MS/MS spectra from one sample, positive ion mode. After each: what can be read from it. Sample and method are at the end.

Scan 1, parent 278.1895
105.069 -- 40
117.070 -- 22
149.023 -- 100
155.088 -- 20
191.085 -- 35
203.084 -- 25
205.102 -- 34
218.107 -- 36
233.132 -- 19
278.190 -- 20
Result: The ion is C20H24N+. This scan alone may not settle the call. Some main peaks are unassigned, so the spectrum may be mixed. Elutes at 7.5 min.

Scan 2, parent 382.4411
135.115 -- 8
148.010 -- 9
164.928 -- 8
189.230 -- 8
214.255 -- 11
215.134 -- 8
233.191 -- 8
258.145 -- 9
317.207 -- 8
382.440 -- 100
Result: Tentative composition C26H56N+. Elutes at 8.3 min.

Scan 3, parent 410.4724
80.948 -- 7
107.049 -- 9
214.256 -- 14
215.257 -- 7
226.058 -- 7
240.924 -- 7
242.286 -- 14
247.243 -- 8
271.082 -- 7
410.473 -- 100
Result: Tentative composition C28H60N+. Elutes at 8.7 min.

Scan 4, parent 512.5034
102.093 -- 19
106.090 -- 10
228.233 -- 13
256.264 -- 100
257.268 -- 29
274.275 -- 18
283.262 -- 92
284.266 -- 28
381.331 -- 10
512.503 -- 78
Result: The ion is C32H66NO3+. This scan alone may not settle the call. Elutes at 9.1 min.
Peaks:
- m/z 512.503 C32H66NO3+ (precursor)
- m/z 283.262 C18H35O2+
- m/z 274.275 C16H36NO2+
- m/z 256.264 C16H34NO+
- m/z 228.233 C14H30NO+

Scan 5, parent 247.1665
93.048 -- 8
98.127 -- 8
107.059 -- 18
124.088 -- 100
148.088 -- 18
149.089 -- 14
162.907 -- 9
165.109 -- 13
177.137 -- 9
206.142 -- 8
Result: Tentative composition C12H19N6+. This scan alone may not settle the call. Elutes at 9.3 min.
Peaks:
- m/z 206.142 C10H16N5+
- m/z 124.088 C6H10N3+

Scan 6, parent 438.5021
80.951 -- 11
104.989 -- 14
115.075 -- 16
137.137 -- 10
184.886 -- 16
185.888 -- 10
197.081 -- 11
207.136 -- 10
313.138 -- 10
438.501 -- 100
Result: Tentative composition C30H64N+. This scan alone may not settle the call. Elutes at 9.4 min.

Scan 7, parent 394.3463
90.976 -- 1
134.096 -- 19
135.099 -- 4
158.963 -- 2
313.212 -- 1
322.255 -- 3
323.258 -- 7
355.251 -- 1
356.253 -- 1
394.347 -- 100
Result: Tentatively DODPA, CC(C)(C)CC(C)(C)c1ccc(Nc2ccc(C(C)(C)CC(C)(C)C)cc2)cc1 or a related isomer (C28H43N, [M+H]+). This scan alone may not settle the call. Elutes at 9.8 min.
Peaks:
- m/z 394.347 C28H44N+ (precursor)
- m/z 322.255 C23H32N+
- m/z 134.096 C9H12N+
Possible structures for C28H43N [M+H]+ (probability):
- DODPA, CC(C)(C)CC(C)(C)c1ccc(Nc2ccc(C(C)(C)CC(C)(C)C)cc2)cc1, p=0.28
- none of these, p=0.72

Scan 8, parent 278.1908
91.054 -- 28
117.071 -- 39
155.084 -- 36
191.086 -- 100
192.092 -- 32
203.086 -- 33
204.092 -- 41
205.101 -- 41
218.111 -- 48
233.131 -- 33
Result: The ion is C20H24N+. This scan alone may not settle the call. Elutes at 10.2 min.

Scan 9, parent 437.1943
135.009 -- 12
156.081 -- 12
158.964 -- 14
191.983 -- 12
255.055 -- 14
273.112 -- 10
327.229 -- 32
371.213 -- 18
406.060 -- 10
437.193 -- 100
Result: Fragments with one fitting formula: 156.081 C11H10N+. Elutes at 12.5 min.

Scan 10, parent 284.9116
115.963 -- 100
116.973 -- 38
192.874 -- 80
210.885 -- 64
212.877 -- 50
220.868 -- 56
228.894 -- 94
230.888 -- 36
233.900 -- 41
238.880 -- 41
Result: Reads as inorganic or metal-containing ion. Elutes at 13.4 min.

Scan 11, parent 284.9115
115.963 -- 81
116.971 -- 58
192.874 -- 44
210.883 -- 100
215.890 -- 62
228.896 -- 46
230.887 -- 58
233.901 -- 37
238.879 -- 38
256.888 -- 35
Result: Reads as inorganic or metal-containing ion. Elutes at 13.8 min.

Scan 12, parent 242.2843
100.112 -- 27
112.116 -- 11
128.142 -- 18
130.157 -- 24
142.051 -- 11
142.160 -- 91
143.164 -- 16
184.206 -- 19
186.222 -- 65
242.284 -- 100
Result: The ion is C16H36N+. This scan alone may not settle the call. Elutes at 14.0 min.
Peaks:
- m/z 242.284 C16H36N+ (precursor)
- m/z 186.222 C12H28N+
- m/z 184.206 C12H26N+
- m/z 142.160 C9H20N+
- m/z 128.142 C8H18N+
- m/z 100.112 C6H14N+

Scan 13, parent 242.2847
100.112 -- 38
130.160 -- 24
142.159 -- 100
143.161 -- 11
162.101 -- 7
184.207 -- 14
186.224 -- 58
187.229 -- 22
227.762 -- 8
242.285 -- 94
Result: The ion is C16H36N+. This scan alone may not settle the call. Elutes at 14.0 min.
Peaks:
- m/z 242.285 C16H36N+ (precursor)
- m/z 184.207 C12H26N+
- m/z 142.159 C9H20N+
- m/z 130.160 C8H20N+
- m/z 100.112 C6H14N+

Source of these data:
Instrument: maXis
Run type: blank
Method: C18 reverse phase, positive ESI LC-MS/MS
